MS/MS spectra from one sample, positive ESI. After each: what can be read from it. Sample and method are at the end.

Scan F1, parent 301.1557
91.0549,15% [C7H7+];
120.0823,4%;
147.0801,3%;
155.0729,9%;
159.0815,10% [C11H11O+];
163.0752,16% [C10H11O2+];
182.1911,48%;
186.0872,3%;
206.0894,3%;
230.1139,3%;
241.1145,5%;
242.1194,28% [C15H16NO2+];
259.1460,100% [C15H19N2O2+];
301.1576,49% [C17H21N2O3+ (precursor)]
Result: Ion C17H21N2O3+, likely [M+H]+ of C17H20N2O3; structure open. Confidence 0.73.

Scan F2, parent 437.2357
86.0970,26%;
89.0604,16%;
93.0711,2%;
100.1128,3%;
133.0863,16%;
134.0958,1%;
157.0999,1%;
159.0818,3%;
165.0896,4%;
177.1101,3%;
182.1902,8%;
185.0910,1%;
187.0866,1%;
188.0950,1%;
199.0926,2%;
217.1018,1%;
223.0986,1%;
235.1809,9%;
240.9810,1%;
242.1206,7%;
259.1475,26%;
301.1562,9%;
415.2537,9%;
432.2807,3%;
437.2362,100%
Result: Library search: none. No formula scored well. Low-mass fragments fit 100.1128 C6H14N+, 93.0711 C7H9+, 89.0604 C4H9O2+, 86.0970 C5H12N+.

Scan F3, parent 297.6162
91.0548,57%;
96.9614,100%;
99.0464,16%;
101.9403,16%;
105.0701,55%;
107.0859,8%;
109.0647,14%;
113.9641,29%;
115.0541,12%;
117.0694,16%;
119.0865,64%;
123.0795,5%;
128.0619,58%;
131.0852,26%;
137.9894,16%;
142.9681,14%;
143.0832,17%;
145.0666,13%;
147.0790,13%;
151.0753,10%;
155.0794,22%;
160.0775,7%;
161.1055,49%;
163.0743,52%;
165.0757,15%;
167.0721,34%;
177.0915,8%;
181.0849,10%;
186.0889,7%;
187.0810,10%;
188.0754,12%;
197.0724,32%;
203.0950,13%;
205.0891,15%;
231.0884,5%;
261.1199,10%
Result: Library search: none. No formula scored well. Low-mass fragments fit 91.0548 C7H7+.

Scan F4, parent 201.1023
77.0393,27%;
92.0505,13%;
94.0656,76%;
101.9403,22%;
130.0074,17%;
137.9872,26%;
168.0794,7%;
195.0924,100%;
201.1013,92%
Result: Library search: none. No formula scored well. Low-mass fragments fit 94.0656 C6H8N+, 92.0505 C6H6N+, 77.0393 C6H5+.

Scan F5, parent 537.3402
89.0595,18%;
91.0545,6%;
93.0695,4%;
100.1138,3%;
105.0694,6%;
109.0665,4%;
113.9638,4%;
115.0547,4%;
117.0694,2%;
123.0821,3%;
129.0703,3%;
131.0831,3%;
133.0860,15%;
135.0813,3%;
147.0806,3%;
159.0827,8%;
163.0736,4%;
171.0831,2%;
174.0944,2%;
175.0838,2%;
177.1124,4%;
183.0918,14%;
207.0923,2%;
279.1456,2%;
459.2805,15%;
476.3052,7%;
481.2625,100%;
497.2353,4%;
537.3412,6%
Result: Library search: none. No formula scored well. Low-mass fragments fit 105.0694 C8H9+, 91.0545 C7H7+, 89.0595 C4H9O2+.

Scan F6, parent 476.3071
87.0445,9% [C4H7O2+];
89.0597,100% [C4H9O2+ (piece *CCOCCO)];
91.0543,28% [C7H7+];
93.0698,15% [C7H9+];
95.0492,8% [C6H7O+];
100.1128,18%;
105.0697,33% [C8H9+];
107.0496,32% [C7H7O+];
109.0657,20% [C7H9O+];
113.9630,21%;
115.0550,26% [C9H7+];
121.0644,9% [C8H9O+];
123.0803,13% [C8H11O+];
129.0698,19% [C10H9+];
131.0824,20%;
133.0851,98%;
134.0921,7%;
135.0806,19% [C9H11O+];
142.0760,7%;
145.0705,15%;
147.0816,12% [C10H11O+];
159.0814,28% [C11H11O+];
161.0968,23% [C11H13O+];
163.0739,25%;
165.0888,12%;
167.0705,14% [C9H11O3+];
177.1104,31%;
179.0823,11%;
183.0921,52%;
203.0941,9%;
223.0906,8%;
246.1857,13% [C16H24NO+];
264.1946,20%;
279.1435,14%;
459.2797,90% [C20H43O11+];
476.3059,41% [C20H46NO11+ (precursor)]
Result: [M+NH4]+ of C20H42O11, probably decaethylene glycol, OCCOCCOCCOCCOCCOCCOCCOCCOCCOCCO. Confidence 0.83.
Possible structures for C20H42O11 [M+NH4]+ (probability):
- decaethylene glycol, OCCOCCOCCOCCOCCOCCOCCOCCOCCOCCO, p=83%
- something else, p=17%

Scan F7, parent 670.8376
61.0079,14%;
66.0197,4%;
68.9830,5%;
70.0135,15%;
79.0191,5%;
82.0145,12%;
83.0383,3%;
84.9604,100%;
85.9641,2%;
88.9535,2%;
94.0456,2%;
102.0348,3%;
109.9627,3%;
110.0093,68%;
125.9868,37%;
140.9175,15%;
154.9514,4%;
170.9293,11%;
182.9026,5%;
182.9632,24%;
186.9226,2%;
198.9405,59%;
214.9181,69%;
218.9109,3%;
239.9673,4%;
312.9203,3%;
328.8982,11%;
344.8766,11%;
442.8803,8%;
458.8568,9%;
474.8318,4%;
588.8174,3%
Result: Reads as inorganic or metal-containing ion. Confidence 0.65.

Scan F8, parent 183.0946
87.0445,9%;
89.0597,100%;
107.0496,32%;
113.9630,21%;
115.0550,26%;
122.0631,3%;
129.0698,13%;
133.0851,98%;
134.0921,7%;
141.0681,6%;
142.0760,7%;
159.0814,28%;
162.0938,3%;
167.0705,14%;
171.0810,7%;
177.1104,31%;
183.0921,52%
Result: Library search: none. No formula scored well.

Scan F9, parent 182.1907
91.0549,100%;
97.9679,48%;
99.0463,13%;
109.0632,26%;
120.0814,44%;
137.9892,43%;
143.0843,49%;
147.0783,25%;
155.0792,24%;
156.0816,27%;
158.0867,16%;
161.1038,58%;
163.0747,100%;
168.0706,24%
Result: Best ion formula, uncertain: C12H24N+. Much of the strong signal is not assigned to this ion.

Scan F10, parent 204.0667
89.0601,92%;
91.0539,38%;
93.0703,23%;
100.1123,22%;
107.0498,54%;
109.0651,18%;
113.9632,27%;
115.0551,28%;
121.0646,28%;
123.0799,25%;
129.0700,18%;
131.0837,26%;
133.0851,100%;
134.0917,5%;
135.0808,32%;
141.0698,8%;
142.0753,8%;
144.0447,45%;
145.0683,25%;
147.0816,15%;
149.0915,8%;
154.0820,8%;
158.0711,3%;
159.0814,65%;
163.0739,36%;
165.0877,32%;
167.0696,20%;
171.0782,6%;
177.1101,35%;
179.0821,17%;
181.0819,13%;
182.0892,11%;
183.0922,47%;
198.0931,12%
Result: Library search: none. No formula scored well. Neutral losses: C2H4O2 to 144.0447. Low-mass fragments fit 141.0698 C11H9+, 129.0700 C10H9+, 115.0551 C9H7+, 107.0498 C7H7O+, 93.0703 C7H9+, 91.0539 C7H7+.

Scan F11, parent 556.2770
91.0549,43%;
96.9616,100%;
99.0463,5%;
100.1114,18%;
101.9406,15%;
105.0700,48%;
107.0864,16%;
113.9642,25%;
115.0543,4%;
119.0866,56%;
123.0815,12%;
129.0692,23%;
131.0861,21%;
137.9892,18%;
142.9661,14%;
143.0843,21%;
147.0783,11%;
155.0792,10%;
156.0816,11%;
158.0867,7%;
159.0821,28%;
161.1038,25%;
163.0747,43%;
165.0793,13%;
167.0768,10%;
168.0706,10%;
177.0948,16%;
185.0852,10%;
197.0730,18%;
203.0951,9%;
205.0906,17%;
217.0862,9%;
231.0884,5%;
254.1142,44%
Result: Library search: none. No formula scored well. Low-mass fragments fit 156.0816 C11H10N+, 131.0861 C10H11+, 123.0815 C8H11O+, 119.0866 C9H11+, 107.0864 C8H11+, 105.0700 C8H9+, 91.0549 C7H7+.

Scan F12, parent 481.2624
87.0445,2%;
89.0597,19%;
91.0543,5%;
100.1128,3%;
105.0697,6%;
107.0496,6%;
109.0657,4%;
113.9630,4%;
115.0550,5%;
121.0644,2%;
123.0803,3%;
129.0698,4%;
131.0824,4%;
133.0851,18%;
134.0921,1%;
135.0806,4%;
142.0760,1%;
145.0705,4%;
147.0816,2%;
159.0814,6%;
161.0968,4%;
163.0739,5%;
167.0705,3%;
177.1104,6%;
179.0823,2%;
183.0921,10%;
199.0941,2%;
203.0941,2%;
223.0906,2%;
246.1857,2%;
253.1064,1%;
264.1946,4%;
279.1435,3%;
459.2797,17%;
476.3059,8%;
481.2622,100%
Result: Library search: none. No formula scored well. Low-mass fragments fit 129.0698 C10H9+, 115.0550 C9H7+, 109.0657 C7H9O+, 105.0697 C8H9+, 100.1128 C6H14N+, 91.0543 C7H7+, 89.0597 C4H9O2+, 87.0445 C4H7O2+.

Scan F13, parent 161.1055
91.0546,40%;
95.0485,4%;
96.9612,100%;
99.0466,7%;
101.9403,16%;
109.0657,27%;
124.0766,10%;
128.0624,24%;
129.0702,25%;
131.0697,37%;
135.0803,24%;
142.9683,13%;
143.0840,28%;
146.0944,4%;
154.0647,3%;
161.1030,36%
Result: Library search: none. No formula scored well.

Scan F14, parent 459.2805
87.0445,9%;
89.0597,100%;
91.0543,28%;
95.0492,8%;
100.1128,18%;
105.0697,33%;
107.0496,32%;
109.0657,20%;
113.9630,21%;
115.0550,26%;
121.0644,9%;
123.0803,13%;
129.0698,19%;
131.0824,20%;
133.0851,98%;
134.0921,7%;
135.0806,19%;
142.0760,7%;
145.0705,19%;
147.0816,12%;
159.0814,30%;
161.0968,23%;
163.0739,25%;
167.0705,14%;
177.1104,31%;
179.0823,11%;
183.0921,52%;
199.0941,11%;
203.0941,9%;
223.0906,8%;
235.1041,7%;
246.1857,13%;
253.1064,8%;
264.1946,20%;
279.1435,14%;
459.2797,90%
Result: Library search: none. No formula scored well. Low-mass fragments fit 129.0698 C10H9+, 115.0550 C9H7+, 109.0657 C7H9O+, 105.0697 C8H9+, 100.1128 C6H14N+, 91.0543 C7H7+, 89.0597 C4H9O2+, 87.0445 C4H7O2+.

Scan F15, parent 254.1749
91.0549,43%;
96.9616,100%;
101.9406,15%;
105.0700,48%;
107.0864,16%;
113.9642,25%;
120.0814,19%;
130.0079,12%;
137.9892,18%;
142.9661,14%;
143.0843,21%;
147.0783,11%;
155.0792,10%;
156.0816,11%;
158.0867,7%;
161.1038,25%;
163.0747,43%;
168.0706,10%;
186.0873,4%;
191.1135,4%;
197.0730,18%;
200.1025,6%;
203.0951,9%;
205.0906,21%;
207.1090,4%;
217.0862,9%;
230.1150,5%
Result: Best ion formula, uncertain: C14H24NO3+. Much of the strong signal is not assigned to this ion.

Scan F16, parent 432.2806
86.0970,100%;
89.0604,60% [C4H9O2+];
93.0711,7% [C7H9+];
100.1128,11%;
133.0863,60% [C6H13O3+];
134.0958,2%;
147.0814,5% [C10H11O+];
157.0999,4%;
159.0818,12% [C11H11O+];
165.0896,15%;
177.1101,13%;
182.1902,32% [C12H24N+];
185.0910,4%;
187.0866,3%;
188.0950,5%;
199.0926,7%;
201.1058,3%;
217.1018,3%;
223.0986,2%;
235.1809,35%;
238.9860,7%;
240.9810,5%;
242.1206,27%;
259.1475,93%;
261.1242,7%;
301.1562,36%;
415.2537,36% [C18H39O10+];
432.2807,11% [C18H42NO10+ (precursor)]
Result: Best ion formula, uncertain: C18H42NO10+. This spectrum alone may not be enough to confirm it. Confidence 0.68.
